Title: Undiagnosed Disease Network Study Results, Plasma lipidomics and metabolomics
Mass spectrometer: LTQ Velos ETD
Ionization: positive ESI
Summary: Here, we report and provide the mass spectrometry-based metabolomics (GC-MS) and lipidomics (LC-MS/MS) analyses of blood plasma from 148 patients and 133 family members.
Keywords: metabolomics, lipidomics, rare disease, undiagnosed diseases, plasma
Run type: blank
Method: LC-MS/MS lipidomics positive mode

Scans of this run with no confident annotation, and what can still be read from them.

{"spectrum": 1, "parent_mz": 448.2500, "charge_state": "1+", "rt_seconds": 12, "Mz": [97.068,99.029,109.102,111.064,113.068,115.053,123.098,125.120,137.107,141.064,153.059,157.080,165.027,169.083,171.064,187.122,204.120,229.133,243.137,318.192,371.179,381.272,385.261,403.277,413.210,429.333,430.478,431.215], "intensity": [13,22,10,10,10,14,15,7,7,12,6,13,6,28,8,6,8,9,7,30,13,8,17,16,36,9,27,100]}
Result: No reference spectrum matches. Formula: undetermined. By mass alone: 137.107 C8H13N2+, 109.102 C8H13+.

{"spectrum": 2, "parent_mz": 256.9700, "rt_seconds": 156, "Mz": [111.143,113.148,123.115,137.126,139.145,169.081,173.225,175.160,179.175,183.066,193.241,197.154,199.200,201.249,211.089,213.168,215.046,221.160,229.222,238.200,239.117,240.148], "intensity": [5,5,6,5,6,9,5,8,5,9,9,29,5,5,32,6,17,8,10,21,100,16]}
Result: Likely inorganic or metal-containing ion. A better scan would help confirm this.

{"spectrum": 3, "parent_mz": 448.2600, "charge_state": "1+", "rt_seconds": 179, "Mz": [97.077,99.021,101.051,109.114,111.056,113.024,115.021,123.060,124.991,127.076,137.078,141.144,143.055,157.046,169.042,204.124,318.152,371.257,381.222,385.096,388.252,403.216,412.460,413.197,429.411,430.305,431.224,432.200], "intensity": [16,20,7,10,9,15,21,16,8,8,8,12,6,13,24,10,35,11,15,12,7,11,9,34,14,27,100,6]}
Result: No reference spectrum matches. Formula: undetermined. By mass alone: 127.076 C7H11O2+, 113.024 C5H5O3+, 97.077 C5H9N2+.

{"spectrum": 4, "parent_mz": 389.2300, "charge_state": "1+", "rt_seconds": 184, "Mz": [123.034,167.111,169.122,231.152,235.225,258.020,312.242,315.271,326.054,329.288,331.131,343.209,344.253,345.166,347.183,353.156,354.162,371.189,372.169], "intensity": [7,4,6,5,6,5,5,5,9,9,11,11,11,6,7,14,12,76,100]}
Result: Tentative composition C21H34NaO5+. A better scan would help confirm this. Some main peaks are unassigned, so the spectrum may be mixed.

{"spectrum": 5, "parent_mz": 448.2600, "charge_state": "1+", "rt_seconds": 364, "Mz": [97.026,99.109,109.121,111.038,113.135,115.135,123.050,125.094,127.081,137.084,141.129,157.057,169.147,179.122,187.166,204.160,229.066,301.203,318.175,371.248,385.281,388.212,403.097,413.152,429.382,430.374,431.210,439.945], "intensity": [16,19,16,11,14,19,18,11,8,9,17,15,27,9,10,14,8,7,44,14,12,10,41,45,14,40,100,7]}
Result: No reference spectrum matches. Formula: undetermined.

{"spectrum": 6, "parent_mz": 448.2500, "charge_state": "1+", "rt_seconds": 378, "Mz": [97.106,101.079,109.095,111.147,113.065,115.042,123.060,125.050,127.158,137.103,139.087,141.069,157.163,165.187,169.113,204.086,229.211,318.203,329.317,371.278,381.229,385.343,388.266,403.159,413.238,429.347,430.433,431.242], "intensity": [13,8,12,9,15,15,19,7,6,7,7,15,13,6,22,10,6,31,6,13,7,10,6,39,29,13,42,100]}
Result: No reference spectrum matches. Formula: undetermined. By mass alone: 141.069 C11H9+, 139.087 C7H11N2O+.

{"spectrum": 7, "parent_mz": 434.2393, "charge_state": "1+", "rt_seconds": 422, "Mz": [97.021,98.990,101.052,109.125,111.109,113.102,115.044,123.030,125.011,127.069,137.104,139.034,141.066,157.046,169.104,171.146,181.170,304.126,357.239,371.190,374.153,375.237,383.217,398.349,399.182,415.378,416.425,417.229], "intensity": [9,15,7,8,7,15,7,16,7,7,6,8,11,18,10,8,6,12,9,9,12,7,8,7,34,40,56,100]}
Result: Tentative composition C20H36NO9+. A better scan would help confirm this. Some main peaks are unassigned, so the spectrum may be mixed.

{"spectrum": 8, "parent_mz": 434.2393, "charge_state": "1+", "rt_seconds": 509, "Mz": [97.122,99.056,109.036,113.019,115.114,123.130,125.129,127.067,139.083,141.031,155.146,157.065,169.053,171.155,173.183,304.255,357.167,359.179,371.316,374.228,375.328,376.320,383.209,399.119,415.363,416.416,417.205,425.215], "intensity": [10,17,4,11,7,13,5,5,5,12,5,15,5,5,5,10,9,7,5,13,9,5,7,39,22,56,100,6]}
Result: Tentative composition C20H36NO9+. A better scan would help confirm this. Some main peaks are unassigned, so the spectrum may be mixed.

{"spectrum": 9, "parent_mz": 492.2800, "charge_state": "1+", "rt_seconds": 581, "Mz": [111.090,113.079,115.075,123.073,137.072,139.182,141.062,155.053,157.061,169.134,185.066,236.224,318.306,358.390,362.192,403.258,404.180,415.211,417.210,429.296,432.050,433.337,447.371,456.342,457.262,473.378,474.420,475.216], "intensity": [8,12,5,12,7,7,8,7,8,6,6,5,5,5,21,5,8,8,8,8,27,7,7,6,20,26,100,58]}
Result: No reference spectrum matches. Formula: undetermined. By mass alone: 169.134 C9H17N2O+, 157.061 C6H9N2O3+.

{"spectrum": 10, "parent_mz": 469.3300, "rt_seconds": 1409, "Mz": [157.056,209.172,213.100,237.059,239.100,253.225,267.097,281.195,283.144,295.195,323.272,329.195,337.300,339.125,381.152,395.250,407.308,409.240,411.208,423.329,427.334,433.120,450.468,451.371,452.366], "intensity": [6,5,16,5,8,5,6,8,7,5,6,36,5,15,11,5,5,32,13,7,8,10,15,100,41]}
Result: Tentative composition C28H46NaO4+. Another ion of the same compound would help confirm this.

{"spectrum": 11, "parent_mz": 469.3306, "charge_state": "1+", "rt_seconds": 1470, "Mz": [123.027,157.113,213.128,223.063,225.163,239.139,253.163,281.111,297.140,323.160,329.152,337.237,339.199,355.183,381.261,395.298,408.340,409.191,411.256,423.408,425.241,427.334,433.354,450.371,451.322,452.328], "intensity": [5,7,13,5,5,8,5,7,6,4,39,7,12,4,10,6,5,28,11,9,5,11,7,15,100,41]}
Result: Tentative composition C28H46NaO4+. Another ion of the same compound would help confirm this.

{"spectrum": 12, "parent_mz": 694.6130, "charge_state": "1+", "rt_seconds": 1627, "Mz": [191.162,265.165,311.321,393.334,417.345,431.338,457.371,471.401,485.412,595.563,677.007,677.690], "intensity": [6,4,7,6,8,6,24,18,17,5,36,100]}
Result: Ion formula C46H80NO3+; adduct and structure open. A better scan would help confirm this. Some main peaks are unassigned, so the spectrum may be mixed.

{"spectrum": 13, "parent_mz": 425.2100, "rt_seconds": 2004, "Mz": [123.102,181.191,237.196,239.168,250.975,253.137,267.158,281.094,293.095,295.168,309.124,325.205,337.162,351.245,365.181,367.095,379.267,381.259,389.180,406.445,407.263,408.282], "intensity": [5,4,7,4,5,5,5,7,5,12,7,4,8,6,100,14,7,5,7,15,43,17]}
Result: Tentative composition C24H34KO4+.
